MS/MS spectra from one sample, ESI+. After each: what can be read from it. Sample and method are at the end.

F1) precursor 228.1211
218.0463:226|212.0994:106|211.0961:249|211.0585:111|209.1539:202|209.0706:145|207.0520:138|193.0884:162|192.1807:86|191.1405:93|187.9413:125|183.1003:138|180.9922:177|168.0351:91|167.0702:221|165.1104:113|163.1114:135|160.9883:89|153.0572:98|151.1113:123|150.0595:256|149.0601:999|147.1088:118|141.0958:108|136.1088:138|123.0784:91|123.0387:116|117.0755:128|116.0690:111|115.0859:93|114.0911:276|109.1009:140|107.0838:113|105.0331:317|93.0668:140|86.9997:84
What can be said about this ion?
Fragments with one fitting formula: 163.1114 C11H15O+, 151.1113 C10H15O+, 114.0911 C6H12NO+, 109.1009 C8H13+. No confident formula. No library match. It comes off at 1.6 min.

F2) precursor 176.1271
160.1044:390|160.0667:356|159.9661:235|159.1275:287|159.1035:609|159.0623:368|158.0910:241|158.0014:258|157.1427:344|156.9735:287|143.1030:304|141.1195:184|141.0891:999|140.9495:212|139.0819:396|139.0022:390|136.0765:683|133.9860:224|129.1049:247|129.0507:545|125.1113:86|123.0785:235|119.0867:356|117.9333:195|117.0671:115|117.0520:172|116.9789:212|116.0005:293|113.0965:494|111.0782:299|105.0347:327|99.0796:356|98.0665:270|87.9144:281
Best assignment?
Ion formula C8H18NO3+; adduct and structure open. A better scan would help confirm this. Much of the strong signal is not assigned to this ion. It comes off at 1.6 min.

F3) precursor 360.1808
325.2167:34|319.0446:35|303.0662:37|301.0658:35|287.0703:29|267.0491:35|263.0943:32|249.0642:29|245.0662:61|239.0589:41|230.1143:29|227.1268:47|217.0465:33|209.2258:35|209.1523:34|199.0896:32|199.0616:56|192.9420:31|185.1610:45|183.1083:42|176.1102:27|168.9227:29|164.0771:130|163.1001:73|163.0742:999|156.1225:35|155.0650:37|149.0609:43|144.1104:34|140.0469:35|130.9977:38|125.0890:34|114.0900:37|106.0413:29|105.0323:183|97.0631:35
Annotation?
Ion formula probably C20H26NO5+. Confidence 0.81. It comes off at 1.4 min.
Assigned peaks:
  105.0323 C7H5O+
  163.0742 C10H11O2+
  227.1268 C12H19O4+

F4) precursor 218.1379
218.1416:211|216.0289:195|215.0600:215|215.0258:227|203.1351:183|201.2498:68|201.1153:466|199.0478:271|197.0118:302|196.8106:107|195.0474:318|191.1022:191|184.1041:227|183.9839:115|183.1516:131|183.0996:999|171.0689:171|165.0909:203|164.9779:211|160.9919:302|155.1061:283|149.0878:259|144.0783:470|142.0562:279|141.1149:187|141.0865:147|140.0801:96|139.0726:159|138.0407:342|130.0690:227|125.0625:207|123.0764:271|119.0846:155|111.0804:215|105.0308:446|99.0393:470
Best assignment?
Ion formula C10H20NO4+; adduct and structure open. A better scan would help confirm this. Much of the strong signal is not assigned to this ion. It comes off at 1.7 min.

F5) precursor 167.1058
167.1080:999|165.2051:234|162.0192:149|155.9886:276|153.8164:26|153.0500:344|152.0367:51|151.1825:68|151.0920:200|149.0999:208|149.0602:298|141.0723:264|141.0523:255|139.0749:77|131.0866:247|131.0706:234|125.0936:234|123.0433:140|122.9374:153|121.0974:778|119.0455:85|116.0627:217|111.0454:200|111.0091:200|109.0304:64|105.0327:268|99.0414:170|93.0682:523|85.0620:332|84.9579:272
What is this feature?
Mass differences fit C2H2O to 125.0936, C5H8 to 99.0414. No confident formula. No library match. It comes off at 1.7 min.

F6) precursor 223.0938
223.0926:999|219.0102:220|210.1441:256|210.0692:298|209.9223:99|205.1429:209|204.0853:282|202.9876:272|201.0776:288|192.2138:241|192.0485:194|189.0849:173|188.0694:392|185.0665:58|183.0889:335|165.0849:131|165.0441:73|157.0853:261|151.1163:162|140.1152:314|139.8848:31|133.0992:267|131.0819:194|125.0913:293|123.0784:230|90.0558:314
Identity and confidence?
Ion formula probably C10H16NaO4+. A better scan would help confirm this. Much of the strong signal is not assigned to this ion. It comes off at 1.6 min.

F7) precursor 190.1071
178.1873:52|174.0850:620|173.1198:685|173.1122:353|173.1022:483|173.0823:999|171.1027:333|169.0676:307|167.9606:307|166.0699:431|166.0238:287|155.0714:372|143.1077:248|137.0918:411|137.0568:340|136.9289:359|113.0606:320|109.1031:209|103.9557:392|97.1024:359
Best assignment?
Ion formula C8H16NO4+; adduct and structure open. A better scan would help confirm this. Much of the strong signal is not assigned to this ion. It comes off at 1.7 min.

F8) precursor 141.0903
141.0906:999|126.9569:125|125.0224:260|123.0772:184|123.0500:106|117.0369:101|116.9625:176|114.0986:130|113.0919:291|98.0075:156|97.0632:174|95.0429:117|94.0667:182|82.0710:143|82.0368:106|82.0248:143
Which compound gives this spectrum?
Ion formula probably C8H13O2+. A better scan would help confirm this. It comes off at 1.8 min.

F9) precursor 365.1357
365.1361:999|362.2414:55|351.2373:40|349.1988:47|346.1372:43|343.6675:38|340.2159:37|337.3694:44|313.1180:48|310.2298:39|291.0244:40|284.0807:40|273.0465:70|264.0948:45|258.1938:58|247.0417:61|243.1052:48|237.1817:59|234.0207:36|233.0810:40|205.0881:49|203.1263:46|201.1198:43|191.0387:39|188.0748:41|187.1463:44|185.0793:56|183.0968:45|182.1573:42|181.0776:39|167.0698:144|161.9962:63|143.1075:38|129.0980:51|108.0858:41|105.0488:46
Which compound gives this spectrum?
Ion formula probably C20H22NaO5+. This ion alone may not settle the call. It comes off at 1.4 min.

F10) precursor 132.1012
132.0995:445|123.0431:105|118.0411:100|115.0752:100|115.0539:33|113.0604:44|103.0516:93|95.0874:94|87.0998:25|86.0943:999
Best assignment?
Ion formula C6H14NO2+; adduct and structure open. A better scan would help confirm this. It comes off at 1.5 min.

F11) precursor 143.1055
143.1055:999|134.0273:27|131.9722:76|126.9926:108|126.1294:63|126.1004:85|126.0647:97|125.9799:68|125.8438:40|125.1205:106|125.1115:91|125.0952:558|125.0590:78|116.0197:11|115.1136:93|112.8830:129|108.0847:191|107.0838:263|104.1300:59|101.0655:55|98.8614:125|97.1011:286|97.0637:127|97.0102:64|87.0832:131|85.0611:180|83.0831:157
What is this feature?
Mass differences fit H2O to 125.0952, 2 H2O to 107.0838, C2H6O to 97.0637, C2H4O2 to 83.0831. Fragments with one fitting formula: 97.1011 C7H13+. No confident formula. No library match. It comes off at 1.7 min.

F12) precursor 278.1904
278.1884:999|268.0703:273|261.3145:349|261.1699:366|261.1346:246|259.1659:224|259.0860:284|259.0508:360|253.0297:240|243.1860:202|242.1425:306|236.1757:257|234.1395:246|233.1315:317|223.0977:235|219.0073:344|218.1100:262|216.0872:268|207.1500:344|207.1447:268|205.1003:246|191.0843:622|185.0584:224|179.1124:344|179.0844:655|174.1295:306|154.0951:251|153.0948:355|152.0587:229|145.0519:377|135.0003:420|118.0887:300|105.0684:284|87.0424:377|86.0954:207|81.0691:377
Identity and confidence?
Ion formula probably C20H24N+. Much of the strong signal is not assigned to this ion. It comes off at 1.8 min.

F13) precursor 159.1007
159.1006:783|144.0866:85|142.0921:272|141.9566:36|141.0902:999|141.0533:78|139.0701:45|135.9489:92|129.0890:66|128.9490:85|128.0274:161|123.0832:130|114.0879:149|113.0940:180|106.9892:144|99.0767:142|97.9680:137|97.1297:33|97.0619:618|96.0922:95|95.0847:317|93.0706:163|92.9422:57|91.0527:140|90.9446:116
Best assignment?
Ion formula probably C8H15O3+. A better scan would help confirm this. It comes off at 1.7 min.

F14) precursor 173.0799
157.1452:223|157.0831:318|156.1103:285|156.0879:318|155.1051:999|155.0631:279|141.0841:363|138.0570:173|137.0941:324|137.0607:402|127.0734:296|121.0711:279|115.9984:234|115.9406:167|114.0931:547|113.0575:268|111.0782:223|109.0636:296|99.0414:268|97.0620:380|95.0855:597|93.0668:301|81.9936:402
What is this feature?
Ion formula probably C8H13O4+. A better scan would help confirm this. Much of the strong signal is not assigned to this ion. It comes off at 1.7 min.

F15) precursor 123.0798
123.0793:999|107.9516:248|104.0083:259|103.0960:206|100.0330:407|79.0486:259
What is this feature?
Ion formula probably C8H11O+. May be an in-source fragment. It comes off at 1.8 min.

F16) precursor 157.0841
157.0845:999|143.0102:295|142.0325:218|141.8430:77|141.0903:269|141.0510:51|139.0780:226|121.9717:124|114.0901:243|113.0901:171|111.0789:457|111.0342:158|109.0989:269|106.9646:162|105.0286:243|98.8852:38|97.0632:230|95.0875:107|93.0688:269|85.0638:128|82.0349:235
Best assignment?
Mass differences fit CH2O2 to 111.0789, C2H4O2 to 97.0632. Fragments with one fitting formula: 93.0688 C7H9+. No confident formula. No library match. It comes off at 1.6 min.

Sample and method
Sample origin: Homo sapiens
Acquired on: maXis
Preparation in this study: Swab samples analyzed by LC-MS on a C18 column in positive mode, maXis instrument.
Method: C18 column, positive mode, maXis
Material: skin swab, head
Data set: Surferbiome London
Repository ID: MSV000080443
